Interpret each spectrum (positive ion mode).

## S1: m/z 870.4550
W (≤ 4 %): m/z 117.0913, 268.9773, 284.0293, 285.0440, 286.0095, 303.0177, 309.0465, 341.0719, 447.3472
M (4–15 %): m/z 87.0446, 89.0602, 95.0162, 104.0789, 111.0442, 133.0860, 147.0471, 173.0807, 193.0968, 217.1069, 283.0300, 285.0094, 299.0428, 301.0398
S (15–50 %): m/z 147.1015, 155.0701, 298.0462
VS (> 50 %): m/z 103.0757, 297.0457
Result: Low-mass fragments fit 89.0602 C4H9O2+, 87.0446 C4H7O2+. Elutes at 7.4 min.

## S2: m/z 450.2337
W (≤ 4 %): m/z 127.0754, 133.0858, 147.1012, 174.0838, 199.0964, 218.1102, 255.2311, 261.1327, 345.1541, 390.1842, 435.2123
M (4–15 %): m/z 83.0496 [C5H7O+], 89.0601 [C4H9O2+], 103.0757 [C5H11O2+], 111.0442 [C6H7O2+], 129.0546 [C6H9O3+], 156.0735, 299.0612, 389.1800 [C18H29O9+ loss of C2H7NO]
S (15–50 %): m/z 173.0807 [C8H13O4+], 217.1068 [C10H17O5+], 434.2096
VS (> 50 %): m/z 155.0701, 433.2063 [C20H33O10+ loss of NH3]
Result: [M+NH4]+ of C20H32O10, probably 1,4,7,14,17,20-hexaoxacyclohexacosane-8,13,21,26-tetrone, O=C1CCCCC(=O)OCCOCCOC(=O)CCCCC(=O)OCCOCCO1. Class: Carboxylic acids and derivatives. Estimated probability 0.74. Elutes at 7.5 min.
Candidates for C20H32O10 [M+NH4]+, with the chance of each: 74% 1,4,7,14,17,20-hexaoxacyclohexacosane-8,13,21,26-tetrone, O=C1CCCCC(=O)OCCOCCOC(=O)CCCCC(=O)OCCOCCO1 | 26% not listed

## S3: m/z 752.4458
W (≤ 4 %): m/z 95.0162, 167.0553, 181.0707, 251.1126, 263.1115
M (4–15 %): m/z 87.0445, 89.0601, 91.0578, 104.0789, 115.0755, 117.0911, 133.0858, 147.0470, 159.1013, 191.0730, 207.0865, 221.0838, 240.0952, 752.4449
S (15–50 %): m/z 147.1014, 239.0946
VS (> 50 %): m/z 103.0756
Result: Low-mass fragments fit 89.0601 C4H9O2+, 87.0445 C4H7O2+. Elutes at 7.5 min.

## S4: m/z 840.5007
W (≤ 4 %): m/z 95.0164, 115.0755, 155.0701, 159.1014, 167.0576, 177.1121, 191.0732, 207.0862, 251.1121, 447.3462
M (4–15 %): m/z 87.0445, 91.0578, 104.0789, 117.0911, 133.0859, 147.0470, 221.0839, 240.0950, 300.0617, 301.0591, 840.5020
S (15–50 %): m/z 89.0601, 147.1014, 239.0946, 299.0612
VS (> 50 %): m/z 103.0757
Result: Low-mass fragments fit 89.0601 C4H9O2+, 87.0445 C4H7O2+. Often a marker: 89.0601 (polyethylene glycol unit); isomers are possible. Elutes at 7.5 min.

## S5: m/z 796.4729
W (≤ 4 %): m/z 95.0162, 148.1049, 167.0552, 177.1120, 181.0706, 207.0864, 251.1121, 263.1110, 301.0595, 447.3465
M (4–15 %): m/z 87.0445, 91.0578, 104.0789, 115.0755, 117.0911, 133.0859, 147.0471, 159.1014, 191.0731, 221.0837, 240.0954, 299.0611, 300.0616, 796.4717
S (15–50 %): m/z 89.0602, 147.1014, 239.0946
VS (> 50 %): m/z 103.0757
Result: Low-mass fragments fit 89.0602 C4H9O2+, 87.0445 C4H7O2+. Often a marker: 89.0602 (polyethylene glycol unit); isomers are possible. Elutes at 7.5 min.

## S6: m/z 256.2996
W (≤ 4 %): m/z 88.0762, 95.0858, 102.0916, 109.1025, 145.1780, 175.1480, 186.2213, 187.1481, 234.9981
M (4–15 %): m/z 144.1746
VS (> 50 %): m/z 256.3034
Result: Ranked ion formulas (unconfirmed): C17H38N+ (score 0.36, explains 45%). Low-mass fragments fit 144.1746 C9H22N+. Elutes at 7.6 min.

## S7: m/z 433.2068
W (≤ 4 %): m/z 101.0601, 113.0599, 129.0547, 174.0840, 199.0963, 218.1102, 261.1330
M (4–15 %): m/z 83.0497 [C5H7O+], 127.0754 [C7H11O2+], 156.0735, 389.1801 [C18H29O9+ loss of C2H4O]
S (15–50 %): m/z 111.0443 [C6H7O2+], 173.0807 [C8H13O4+], 217.1068 [C10H17O5+], 433.2064 [precursor]
VS (> 50 %): m/z 155.0701
Result: [M+H]+ of C20H32O10; best candidate, uncertain: 1,4,7,14,17,20-hexaoxacyclohexacosane-8,13,21,26-tetrone, O=C1CCCCC(=O)OCCOCCOC(=O)CCCCC(=O)OCCOCCO1. Class: Carboxylic acids and derivatives. Estimated probability 0.67. Elutes at 7.6 min.
Candidates for C20H32O10 [M+H]+, with the chance of each: 67% 1,4,7,14,17,20-hexaoxacyclohexacosane-8,13,21,26-tetrone, O=C1CCCCC(=O)OCCOCCOC(=O)CCCCC(=O)OCCOCCO1 | 33% not listed

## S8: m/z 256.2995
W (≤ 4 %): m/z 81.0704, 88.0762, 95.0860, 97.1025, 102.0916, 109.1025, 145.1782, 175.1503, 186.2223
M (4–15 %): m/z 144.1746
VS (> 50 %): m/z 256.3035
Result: Ranked ion formulas (unconfirmed): C17H38N+ (score 0.65, explains 63%). Under C17H38N+: fragment formulas: 186.2223 C12H28N+, 144.1746 C9H22N+, 97.1025 C7H13+. Elutes at 7.6 min.

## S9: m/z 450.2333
W (≤ 4 %): m/z 89.0602, 127.0754, 129.0547, 174.0841, 199.0966, 261.1332, 345.1533, 390.1839, 435.2119
M (4–15 %): m/z 83.0497 [C5H7O+], 111.0443 [C6H7O2+], 156.0736, 389.1803 [C18H29O9+ loss of C2H7NO]
S (15–50 %): m/z 173.0807 [C8H13O4+], 217.1069 [C10H17O5+], 434.2098
VS (> 50 %): m/z 155.0702, 433.2065 [C20H33O10+ loss of NH3]
Result: [M+NH4]+ of C20H32O10, probably 1,4,7,14,17,20-hexaoxacyclohexacosane-8,13,21,26-tetrone, O=C1CCCCC(=O)OCCOCCOC(=O)CCCCC(=O)OCCOCCO1. Class: Carboxylic acids and derivatives. Estimated probability 0.74. Elutes at 7.7 min.
Candidates for C20H32O10 [M+NH4]+, with the chance of each: 74% 1,4,7,14,17,20-hexaoxacyclohexacosane-8,13,21,26-tetrone, O=C1CCCCC(=O)OCCOCCOC(=O)CCCCC(=O)OCCOCCO1 | 26% not listed

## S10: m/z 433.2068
W (≤ 4 %): m/z 101.0600, 174.0840, 199.0962, 218.1104, 261.1328, 390.1829
M (4–15 %): m/z 83.0496 [C5H7O+], 111.0442 [C6H7O2+], 127.0753 [C7H11O2+], 129.0546 [C6H9O3+], 156.0735, 389.1800 [C18H29O9+ loss of C2H4O]
S (15–50 %): m/z 173.0807 [C8H13O4+], 217.1068 [C10H17O5+], 433.2063 [precursor]
VS (> 50 %): m/z 155.0701
Result: [M+H]+ of C20H32O10; best candidate, uncertain: 1,4,7,14,17,20-hexaoxacyclohexacosane-8,13,21,26-tetrone, O=C1CCCCC(=O)OCCOCCOC(=O)CCCCC(=O)OCCOCCO1. Class: Carboxylic acids and derivatives. Estimated probability 0.67. Elutes at 7.7 min.
Candidates for C20H32O10 [M+H]+, with the chance of each: 67% 1,4,7,14,17,20-hexaoxacyclohexacosane-8,13,21,26-tetrone, O=C1CCCCC(=O)OCCOCCOC(=O)CCCCC(=O)OCCOCCO1 | 33% not listed

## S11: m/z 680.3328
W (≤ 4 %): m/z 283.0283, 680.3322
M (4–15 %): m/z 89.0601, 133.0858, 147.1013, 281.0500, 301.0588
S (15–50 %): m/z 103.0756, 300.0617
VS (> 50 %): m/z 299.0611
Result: Reads as siloxane background ion. Estimated probability 0.95. Elutes at 7.7 min.

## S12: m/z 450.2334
W (≤ 4 %): m/z 83.0496, 89.0602, 103.0757, 127.0755, 129.0545, 174.0842, 199.0961, 218.1104, 261.1331, 345.1533, 390.1826, 435.2113
M (4–15 %): m/z 111.0443 [C6H7O2+], 156.0735, 389.1800 [C18H29O9+ loss of C2H7NO]
S (15–50 %): m/z 173.0807 [C8H13O4+], 217.1068 [C10H17O5+], 434.2098
VS (> 50 %): m/z 155.0701, 433.2064 [C20H33O10+ loss of NH3]
Result: [M+NH4]+ of C20H32O10, probably 1,4,7,14,17,20-hexaoxacyclohexacosane-8,13,21,26-tetrone, O=C1CCCCC(=O)OCCOCCOC(=O)CCCCC(=O)OCCOCCO1. Class: Carboxylic acids and derivatives. Estimated probability 0.74. Elutes at 7.8 min.
Candidates for C20H32O10 [M+NH4]+, with the chance of each: 74% 1,4,7,14,17,20-hexaoxacyclohexacosane-8,13,21,26-tetrone, O=C1CCCCC(=O)OCCOCCOC(=O)CCCCC(=O)OCCOCCO1 | 26% not listed

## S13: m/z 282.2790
M (4–15 %): m/z 86.0605 [C4H8NO+], 128.1070 [C7H14NO+], 139.1117 [C9H15O+], 177.1636, 191.1793, 248.2451
S (15–50 %): m/z 81.0704 [C6H9+], 85.1017 [C6H13+], 93.0703 [C7H9+], 95.0859 [C7H11+], 97.0652 [C6H9O+], 100.0761 [C5H10NO+], 107.0858 [C8H11+], 109.1014 [C8H13+], 111.0807 [C7H11O+], 111.1170 [C8H15+], 114.0915 [C6H12NO+], 121.1013 [C9H13+], 123.1169 [C9H15+], 125.0962 [C8H13O+], 135.1167 [C10H15+], 149.1324 [C11H17+], 163.1479, 247.2417 [C18H31+ loss of H2O + NH3], 265.2521 [C18H33O+ loss of NH3]
VS (> 50 %): m/z 83.0860 [C6H11+], 97.1015 [C7H13+], 282.2787 [precursor]
Result: Tentatively the lipid FA 18:1 amide (C18H35NO, [M+H]+). Estimated probability 0.52. Elutes at 7.8 min.

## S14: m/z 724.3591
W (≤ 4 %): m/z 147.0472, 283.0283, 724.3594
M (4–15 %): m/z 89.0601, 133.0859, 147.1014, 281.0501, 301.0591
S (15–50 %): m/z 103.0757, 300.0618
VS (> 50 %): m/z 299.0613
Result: Reads as siloxane background ion. Estimated probability 0.95. Elutes at 7.8 min.

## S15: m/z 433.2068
W (≤ 4 %): m/z 113.0599, 174.0839, 218.1100, 261.1329, 390.1833
M (4–15 %): m/z 83.0496 [C5H7O+], 127.0754 [C7H11O2+], 129.0546 [C6H9O3+], 156.0734, 389.1801 [C18H29O9+ loss of C2H4O]
S (15–50 %): m/z 111.0442 [C6H7O2+], 173.0807 [C8H13O4+], 217.1067 [C10H17O5+], 433.2063 [precursor]
VS (> 50 %): m/z 155.0701
Result: [M+H]+ of C20H32O10; best candidate, uncertain: 1,4,7,14,17,20-hexaoxacyclohexacosane-8,13,21,26-tetrone, O=C1CCCCC(=O)OCCOCCOC(=O)CCCCC(=O)OCCOCCO1. Class: Carboxylic acids and derivatives. Estimated probability 0.67. Elutes at 7.8 min.
Candidates for C20H32O10 [M+H]+, with the chance of each: 67% 1,4,7,14,17,20-hexaoxacyclohexacosane-8,13,21,26-tetrone, O=C1CCCCC(=O)OCCOCCOC(=O)CCCCC(=O)OCCOCCO1 | 33% not listed

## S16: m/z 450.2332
W (≤ 4 %): m/z 89.0602, 127.0753, 129.0546, 174.0841, 199.0963, 218.1104, 261.1325, 345.1536, 390.1829, 435.2121
M (4–15 %): m/z 83.0497 [C5H7O+], 111.0443 [C6H7O2+], 156.0735, 389.1799 [C18H29O9+ loss of C2H7NO]
S (15–50 %): m/z 173.0807 [C8H13O4+], 217.1068 [C10H17O5+], 434.2097
VS (> 50 %): m/z 155.0701, 433.2063 [C20H33O10+ loss of NH3]
Result: [M+NH4]+ of C20H32O10, probably 1,4,7,14,17,20-hexaoxacyclohexacosane-8,13,21,26-tetrone, O=C1CCCCC(=O)OCCOCCOC(=O)CCCCC(=O)OCCOCCO1. Class: Carboxylic acids and derivatives. Estimated probability 0.74. Elutes at 7.8 min.
Candidates for C20H32O10 [M+NH4]+, with the chance of each: 74% 1,4,7,14,17,20-hexaoxacyclohexacosane-8,13,21,26-tetrone, O=C1CCCCC(=O)OCCOCCOC(=O)CCCCC(=O)OCCOCCO1 | 26% not listed

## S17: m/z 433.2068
W (≤ 4 %): m/z 101.0600, 113.0598, 174.0841, 218.1101, 261.1329, 390.1830
M (4–15 %): m/z 83.0496 [C5H7O+], 111.0442 [C6H7O2+], 127.0754 [C7H11O2+], 129.0546 [C6H9O3+], 156.0734, 389.1799 [C18H29O9+ loss of C2H4O]
S (15–50 %): m/z 173.0807 [C8H13O4+], 217.1068 [C10H17O5+], 433.2063 [precursor]
VS (> 50 %): m/z 155.0701
Result: [M+H]+ of C20H32O10; best candidate, uncertain: 1,4,7,14,17,20-hexaoxacyclohexacosane-8,13,21,26-tetrone, O=C1CCCCC(=O)OCCOCCOC(=O)CCCCC(=O)OCCOCCO1. Class: Carboxylic acids and derivatives. Estimated probability 0.67. Elutes at 7.9 min.
Candidates for C20H32O10 [M+H]+, with the chance of each: 67% 1,4,7,14,17,20-hexaoxacyclohexacosane-8,13,21,26-tetrone, O=C1CCCCC(=O)OCCOCCOC(=O)CCCCC(=O)OCCOCCO1 | 33% not listed

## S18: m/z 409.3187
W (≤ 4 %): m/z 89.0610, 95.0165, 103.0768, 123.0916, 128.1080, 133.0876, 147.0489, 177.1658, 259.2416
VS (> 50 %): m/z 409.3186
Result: Composition C25H42N2NaO+; not identified further. This ion alone may not settle the call. Elutes at 7.9 min.

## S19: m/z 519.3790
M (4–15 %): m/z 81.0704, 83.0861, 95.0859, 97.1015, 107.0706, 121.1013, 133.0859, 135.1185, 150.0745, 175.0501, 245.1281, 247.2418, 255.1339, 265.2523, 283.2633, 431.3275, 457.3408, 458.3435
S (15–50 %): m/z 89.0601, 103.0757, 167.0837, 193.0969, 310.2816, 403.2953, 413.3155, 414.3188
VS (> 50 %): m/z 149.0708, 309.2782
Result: Ranked ion formulas (unconfirmed): C30H51N2O5+ (score 0.36, explains 91%). Low-mass fragments fit 135.1185 C10H15+, 107.0706 C4H11O3+, 97.1015 C7H13+, 95.0859 C7H11+, 89.0601 C4H9O2+, 83.0861 C6H11+, 81.0704 C6H9+. Often a marker: 89.0601 (polyethylene glycol unit); isomers are possible. Elutes at 8.1 min.

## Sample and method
Organism or sample type: Homo sapiens
MS platform: Q Exactive
Preparation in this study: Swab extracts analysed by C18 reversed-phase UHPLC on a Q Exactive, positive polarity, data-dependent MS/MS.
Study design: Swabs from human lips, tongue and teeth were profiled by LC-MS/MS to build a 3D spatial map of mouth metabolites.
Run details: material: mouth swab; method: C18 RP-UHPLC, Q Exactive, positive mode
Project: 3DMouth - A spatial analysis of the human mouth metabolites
